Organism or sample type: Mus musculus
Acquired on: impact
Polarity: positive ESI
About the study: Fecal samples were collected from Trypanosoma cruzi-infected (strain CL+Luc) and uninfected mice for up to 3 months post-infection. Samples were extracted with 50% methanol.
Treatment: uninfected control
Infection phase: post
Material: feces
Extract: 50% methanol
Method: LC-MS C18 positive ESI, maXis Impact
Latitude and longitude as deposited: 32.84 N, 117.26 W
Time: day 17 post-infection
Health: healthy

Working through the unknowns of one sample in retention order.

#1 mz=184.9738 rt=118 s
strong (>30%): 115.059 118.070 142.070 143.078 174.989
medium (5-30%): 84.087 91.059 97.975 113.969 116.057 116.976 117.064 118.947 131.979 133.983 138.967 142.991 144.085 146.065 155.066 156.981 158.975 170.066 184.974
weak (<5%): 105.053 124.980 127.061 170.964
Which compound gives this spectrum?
Reads as inorganic or metal-containing ion. A better scan would help confirm this.

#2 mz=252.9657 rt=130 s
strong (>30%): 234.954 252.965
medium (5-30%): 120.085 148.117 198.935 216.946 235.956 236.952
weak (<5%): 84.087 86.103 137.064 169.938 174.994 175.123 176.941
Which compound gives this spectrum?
Reads as inorganic or metal-containing ion.

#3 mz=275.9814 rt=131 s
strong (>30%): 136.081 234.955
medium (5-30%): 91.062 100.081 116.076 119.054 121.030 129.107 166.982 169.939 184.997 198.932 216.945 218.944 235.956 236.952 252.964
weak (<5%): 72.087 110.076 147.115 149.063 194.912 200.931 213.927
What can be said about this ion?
Reads as inorganic or metal-containing ion. A better scan would help confirm this.

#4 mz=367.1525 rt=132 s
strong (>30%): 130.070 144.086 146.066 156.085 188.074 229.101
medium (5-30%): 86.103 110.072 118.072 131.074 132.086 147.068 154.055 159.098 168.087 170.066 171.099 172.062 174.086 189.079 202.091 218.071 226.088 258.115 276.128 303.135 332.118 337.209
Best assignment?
Tentative composition C17H23N2O7+. The call may need more than this one scan.

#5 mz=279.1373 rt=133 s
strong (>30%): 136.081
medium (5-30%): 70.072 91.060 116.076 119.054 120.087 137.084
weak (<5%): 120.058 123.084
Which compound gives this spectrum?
Tentative composition C14H19N2O4+. A better scan would help confirm this. Some main peaks are unassigned, so the spectrum may be mixed.

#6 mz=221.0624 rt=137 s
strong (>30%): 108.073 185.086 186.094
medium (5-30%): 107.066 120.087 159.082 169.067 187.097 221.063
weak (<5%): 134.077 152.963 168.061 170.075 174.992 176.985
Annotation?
Tentative composition C9H15Cl2N2+. A better scan would help confirm this.
Assigned peaks: 170.075 C9H13ClN+ loss of H2ClN; 185.086 C9H14ClN2+ loss of HCl; 221.063 precursor

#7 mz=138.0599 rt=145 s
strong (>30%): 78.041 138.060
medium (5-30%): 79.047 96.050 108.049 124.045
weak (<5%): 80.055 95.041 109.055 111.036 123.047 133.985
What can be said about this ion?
Neutral losses: CH2O to 108.049, C2H2O to 96.050. No confident formula. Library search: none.

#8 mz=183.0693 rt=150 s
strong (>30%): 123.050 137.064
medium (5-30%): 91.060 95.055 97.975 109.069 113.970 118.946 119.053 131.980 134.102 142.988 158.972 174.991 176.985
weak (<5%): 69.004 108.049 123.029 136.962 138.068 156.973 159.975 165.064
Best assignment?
Neutral losses: CH2O2 to 137.064, CH2O2 + H2O to 119.053, C2H2O3 to 109.069. No confident formula. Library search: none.

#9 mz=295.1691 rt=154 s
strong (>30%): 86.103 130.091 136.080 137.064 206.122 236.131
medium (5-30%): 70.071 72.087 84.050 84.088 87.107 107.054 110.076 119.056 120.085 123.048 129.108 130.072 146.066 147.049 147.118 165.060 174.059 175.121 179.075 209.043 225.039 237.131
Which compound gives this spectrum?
Ion formula C15H23N2O4+; adduct and structure open. A better scan would help confirm this. Some main peaks are unassigned, so the spectrum may be mixed.

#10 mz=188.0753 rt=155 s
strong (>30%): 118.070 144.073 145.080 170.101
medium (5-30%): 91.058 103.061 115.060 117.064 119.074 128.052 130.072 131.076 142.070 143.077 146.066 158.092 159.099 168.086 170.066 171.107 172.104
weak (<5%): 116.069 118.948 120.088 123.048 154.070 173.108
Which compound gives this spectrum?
Neutral losses: C2H2O to 146.066, CH2O2 to 142.070. No confident formula. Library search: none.

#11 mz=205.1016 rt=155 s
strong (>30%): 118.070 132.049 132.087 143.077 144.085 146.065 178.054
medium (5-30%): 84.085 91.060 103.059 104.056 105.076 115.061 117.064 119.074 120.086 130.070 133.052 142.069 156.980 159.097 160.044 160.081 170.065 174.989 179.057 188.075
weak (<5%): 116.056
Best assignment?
Neutral losses: NH3 to 188.075, H2O + NH3 to 170.065, CH2O2 to 159.097, C2H5NO2 to 130.070. No confident formula. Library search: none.

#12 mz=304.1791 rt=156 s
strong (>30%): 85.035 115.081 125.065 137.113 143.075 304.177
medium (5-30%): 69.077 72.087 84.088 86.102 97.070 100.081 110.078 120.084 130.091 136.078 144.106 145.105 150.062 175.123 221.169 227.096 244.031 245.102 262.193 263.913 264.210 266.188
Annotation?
Ion formula C14H26NO6+; adduct and structure open. Some main peaks are unassigned, so the spectrum may be mixed.

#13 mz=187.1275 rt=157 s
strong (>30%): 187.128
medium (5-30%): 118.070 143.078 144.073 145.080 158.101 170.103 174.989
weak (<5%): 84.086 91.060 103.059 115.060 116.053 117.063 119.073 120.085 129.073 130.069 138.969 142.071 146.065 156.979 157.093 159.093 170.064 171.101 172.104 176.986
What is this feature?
Neutral losses: C3H6 to 145.080. Tentative formulas, best first: C9H19N2S+ (score 0.79, explains 56%). If right, neutral C9H18N2S, [M+H]+. Under C9H19N2S+: peaks explained: 158.101 C8H16NS+, 145.080 C6H13N2S+, 130.069 C6H12NS+, 129.073 C7H13S+, 120.085 C5H14NS+, 118.070 C5H12NS+, 116.053 C5H10NS+, 103.059 C5H11S+. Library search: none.

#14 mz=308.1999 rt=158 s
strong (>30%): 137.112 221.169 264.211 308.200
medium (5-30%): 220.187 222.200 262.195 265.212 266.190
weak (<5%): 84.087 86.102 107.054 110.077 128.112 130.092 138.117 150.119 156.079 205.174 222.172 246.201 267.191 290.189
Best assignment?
Tentative composition C16H26N3O3+. A better scan would help confirm this.

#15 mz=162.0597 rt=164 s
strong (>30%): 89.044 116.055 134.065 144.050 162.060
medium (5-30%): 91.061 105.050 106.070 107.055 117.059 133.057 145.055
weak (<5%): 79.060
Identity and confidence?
C6H12NO2S+; most likely C6H11NO2S as [M+H]+. No structure assigned. A better scan would help confirm this.
Assigned peaks: 106.070 C4H12NS+ loss of C2O2; 116.055 C5H10NS+ loss of CH2O2; 134.065 C5H12NOS+ loss of CO; 144.050 C6H10NOS+ loss of H2O; 162.060 precursor

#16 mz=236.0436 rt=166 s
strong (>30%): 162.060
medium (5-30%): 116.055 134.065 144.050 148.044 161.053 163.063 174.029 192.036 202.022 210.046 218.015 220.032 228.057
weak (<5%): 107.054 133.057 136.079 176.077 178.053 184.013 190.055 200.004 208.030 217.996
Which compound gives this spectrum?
Tentative formulas, best first: C8H14NO3S2+ (score 0.09, explains 49%). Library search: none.

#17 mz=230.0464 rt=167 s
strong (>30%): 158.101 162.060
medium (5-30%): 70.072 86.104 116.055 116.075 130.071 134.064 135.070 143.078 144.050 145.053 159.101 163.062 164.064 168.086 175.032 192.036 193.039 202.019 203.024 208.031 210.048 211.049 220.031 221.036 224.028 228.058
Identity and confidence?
C7H13NNaO4S+; most likely C7H13NO4S as [M+Na]+. No structure assigned. Likely class: Carboxylic acids and derivatives. Another ion of the same compound would help confirm this.
Assigned peaks: 116.055 C5H10NS+ loss of C2H3NaO4; 134.064 C5H12NOS+ loss of C2HNaO3; 144.050 C6H10NOS+ loss of CH3NaO3; 162.060 C6H12NO2S+ loss of CHNaO2

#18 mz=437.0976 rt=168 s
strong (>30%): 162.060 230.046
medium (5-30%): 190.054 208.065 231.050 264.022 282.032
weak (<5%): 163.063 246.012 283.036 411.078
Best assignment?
Tentative composition C20H18N2NaO8+.
Assigned peaks: 230.046 C12H8NO4+

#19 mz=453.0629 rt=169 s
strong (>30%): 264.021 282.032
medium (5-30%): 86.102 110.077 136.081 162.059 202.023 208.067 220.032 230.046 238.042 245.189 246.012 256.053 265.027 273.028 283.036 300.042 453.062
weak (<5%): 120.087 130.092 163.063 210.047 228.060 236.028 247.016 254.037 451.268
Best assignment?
Tentative formulas, best first: C18H17N2O10S+ (score 0.17, explains 85%). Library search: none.
